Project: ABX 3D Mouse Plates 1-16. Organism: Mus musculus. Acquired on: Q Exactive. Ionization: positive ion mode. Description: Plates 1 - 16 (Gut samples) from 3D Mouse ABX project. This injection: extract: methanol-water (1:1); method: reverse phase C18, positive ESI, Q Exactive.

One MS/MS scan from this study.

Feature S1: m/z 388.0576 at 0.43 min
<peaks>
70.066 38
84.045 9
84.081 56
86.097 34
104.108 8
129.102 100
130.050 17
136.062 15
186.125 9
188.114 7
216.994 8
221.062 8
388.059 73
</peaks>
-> By mass alone: 136.062 C5H6N5+, 130.050 C5H8NO3+, 129.102 C6H13N2O+, 104.108 C5H14NO+, 86.097 C5H12N+, 84.081 C5H10N+, 84.045 C4H6NO+, 70.066 C4H8N+. Often a marker: 136.062 (protonated adenine), 86.097 (leucine or isoleucine immonium), 84.081 (lysine or pipecolate immonium); isomers are possible.
